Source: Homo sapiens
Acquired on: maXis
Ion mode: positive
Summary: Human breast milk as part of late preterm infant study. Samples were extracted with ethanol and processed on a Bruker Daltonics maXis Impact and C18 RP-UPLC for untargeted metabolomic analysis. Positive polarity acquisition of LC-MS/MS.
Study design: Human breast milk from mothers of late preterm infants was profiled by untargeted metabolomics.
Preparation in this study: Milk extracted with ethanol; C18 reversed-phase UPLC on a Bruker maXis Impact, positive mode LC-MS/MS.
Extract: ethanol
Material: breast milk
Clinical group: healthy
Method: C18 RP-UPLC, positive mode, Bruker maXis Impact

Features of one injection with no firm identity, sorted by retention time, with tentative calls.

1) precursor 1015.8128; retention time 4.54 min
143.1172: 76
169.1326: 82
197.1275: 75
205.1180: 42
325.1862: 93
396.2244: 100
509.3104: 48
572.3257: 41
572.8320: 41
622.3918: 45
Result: No confident formula. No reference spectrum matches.

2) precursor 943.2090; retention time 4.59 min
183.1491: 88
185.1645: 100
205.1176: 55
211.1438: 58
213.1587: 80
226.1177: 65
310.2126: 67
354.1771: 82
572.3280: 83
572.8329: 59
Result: No confident formula. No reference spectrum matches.

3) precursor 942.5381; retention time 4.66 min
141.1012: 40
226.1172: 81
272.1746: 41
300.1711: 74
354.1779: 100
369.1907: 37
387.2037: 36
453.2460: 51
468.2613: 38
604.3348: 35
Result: No confident formula. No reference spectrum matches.

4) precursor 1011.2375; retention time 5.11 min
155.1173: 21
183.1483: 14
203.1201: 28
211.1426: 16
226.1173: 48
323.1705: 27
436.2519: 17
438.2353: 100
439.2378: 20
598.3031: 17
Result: Low-mass fragments fit 155.1173 C8H15N2O+. No confident formula. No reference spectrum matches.

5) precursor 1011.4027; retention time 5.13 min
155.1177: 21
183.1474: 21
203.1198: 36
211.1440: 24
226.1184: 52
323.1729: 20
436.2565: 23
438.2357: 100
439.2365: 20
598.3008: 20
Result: Low-mass fragments fit 155.1177 C8H15N2O+. No confident formula. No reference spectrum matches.

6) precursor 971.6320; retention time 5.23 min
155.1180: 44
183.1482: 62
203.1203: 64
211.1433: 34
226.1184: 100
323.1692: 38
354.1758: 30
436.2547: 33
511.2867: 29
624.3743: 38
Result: No confident formula. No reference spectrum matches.

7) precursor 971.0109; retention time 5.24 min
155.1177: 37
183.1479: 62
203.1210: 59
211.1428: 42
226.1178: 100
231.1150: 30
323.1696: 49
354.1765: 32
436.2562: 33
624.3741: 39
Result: Low-mass fragments fit 155.1177 C8H15N2O+. No confident formula. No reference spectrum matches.

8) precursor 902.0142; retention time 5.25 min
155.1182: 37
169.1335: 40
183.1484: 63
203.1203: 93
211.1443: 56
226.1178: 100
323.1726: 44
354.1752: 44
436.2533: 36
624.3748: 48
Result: Low-mass fragments fit 169.1335 C9H17N2O+. No confident formula. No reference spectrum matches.

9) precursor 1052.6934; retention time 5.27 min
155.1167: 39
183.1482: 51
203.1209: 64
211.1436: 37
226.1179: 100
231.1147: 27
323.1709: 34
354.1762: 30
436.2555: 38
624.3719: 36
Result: No confident formula. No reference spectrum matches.

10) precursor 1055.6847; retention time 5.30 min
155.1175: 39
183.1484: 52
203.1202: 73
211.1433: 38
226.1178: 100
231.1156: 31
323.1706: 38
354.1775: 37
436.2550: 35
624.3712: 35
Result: Low-mass fragments fit 155.1175 C8H15N2O+. No confident formula. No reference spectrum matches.

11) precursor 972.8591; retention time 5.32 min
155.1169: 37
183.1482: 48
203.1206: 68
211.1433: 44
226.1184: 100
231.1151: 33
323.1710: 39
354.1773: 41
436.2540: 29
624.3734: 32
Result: No confident formula. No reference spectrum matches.

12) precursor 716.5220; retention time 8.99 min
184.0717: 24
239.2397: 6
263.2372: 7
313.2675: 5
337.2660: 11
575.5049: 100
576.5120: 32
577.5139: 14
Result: Ion formula C39H75NO8P+; adduct and structure open. A better scan would help confirm this.
